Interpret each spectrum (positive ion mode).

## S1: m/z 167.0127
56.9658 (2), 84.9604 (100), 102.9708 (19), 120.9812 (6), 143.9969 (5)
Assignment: Likely inorganic or metal-containing ion. Estimated probability 0.80. Retention time: 14 s.

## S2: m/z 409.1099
185.0418 (20, C6H10NaO5+), 197.8906 (1), 247.0576 (10, C11H12NaO5+), 342.7448 (1), 383.1647 (1), 383.2050 (1), 383.2501 (1), 409.1096 (100, C17H22NaO10+ (precursor))
Assignment: Tentative composition C17H22NaO10+. Estimated probability 0.85. Retention time: 72 s.
Ranked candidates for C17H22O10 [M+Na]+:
COOc1ccc(C=CC(=O)OC2OC(CO)C(O)C(O)C2O)cc1OC: 0.09
COc1cc(C=CC(=O)O)c(OC2OC(CO)C(O)C(O)C2O)cc1OC: 0.05
COC(=O)CCc1cc2c(cc1OC1OC(CO)C(O)C(O)C1O)OCO2: 0.03
other: 0.83

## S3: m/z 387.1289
91.0549 (5, C7H7+), 119.0495 (15, C8H7O+), 147.0442 (19, C9H7O2+), 175.0392 (48, C10H7O3+), 207.0653 (100, C11H11O4+), 351.1075 (2), 369.1170 (4, C17H21O9+ loss of H2O)
Assignment: Likely Sinapoylhexoside, COc1cc(C=CC(=O)OC2OC(CO)C(O)C(O)C2O)cc(OC)c1O or a close isomer (C17H22O10, [M+H]+). Likely class: Cinnamic acids and derivatives. Estimated probability 0.78. Retention time: 81 s.
Ranked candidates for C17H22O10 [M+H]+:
COc1cc(C=CC(=O)OCC2OC(O)C(O)C(O)C2O)cc(OC)c1O: 0.11
Sinapoylhexoside, COc1cc(C=CC(=O)OC2OC(CO)C(O)C(O)C2O)cc(OC)c1O: 0.10
other: 0.79

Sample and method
Organism or sample type: Balakata baccata
MS platform: Q Exactive
Study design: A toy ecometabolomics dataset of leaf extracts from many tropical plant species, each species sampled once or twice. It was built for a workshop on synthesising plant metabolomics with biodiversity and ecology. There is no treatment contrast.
Material: leaves
Extract: ethyl acetate (100%)
Method: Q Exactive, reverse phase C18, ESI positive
Data set: sdiv ecometabolomics toydataset
Tags: ecometabolomics
